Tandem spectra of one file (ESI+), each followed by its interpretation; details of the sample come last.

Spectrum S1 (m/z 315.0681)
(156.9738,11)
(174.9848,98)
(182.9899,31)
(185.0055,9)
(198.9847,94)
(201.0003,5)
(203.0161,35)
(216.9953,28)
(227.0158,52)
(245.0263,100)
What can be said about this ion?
Probably not a sample metabolite as such: iron adduct ion, FeC16H19O3+. It comes off at 40 s.

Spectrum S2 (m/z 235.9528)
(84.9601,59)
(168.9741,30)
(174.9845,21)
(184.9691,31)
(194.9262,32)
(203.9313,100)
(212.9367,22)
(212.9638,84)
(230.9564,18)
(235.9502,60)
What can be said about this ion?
Likely inorganic or metal-containing ion. It comes off at 111 s.

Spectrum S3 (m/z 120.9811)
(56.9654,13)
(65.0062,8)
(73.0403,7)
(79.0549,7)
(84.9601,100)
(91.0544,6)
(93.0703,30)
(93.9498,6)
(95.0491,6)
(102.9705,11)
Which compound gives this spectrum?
Likely inorganic or metal-containing ion. It comes off at 98 s.

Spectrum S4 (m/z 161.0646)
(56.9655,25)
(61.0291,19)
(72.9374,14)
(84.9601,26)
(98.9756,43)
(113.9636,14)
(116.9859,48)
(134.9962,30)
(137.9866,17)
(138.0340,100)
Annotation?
By mass alone: 61.0291 C2H5O2+. It comes off at 67 s.

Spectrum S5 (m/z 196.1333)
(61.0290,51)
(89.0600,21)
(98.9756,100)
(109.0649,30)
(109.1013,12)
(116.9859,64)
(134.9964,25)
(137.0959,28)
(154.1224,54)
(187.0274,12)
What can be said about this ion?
Mass differences fit C2H2O to 154.1224. Ion formula probably C11H18NO2+. Much of the strong signal is not assigned to this ion. It comes off at 37 s.

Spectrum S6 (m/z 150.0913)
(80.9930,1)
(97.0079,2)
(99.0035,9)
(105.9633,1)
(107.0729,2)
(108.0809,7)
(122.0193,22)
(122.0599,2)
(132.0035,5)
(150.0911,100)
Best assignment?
Mass differences fit C2H4 to 122.0599, C2H2O to 108.0809. Fragment formulas: 122.0599 C7H8NO+, 108.0809 C7H10N+. Ion formula probably C9H12NO+. It comes off at 17 s.

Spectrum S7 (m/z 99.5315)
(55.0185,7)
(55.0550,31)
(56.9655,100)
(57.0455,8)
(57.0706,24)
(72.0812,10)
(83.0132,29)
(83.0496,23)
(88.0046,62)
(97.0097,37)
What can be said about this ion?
Not annotated. It comes off at 37 s.

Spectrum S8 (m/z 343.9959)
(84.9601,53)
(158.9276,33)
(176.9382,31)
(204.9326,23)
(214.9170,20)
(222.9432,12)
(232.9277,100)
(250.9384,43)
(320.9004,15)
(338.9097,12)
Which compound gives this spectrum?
Likely inorganic or metal-containing ion. It comes off at 50 s.

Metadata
Mass spectrometer: Q Exactive Plus
Run type: blank
Method: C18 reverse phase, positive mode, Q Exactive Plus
Data set: Universtiy of Oklahoma USA soils 2019
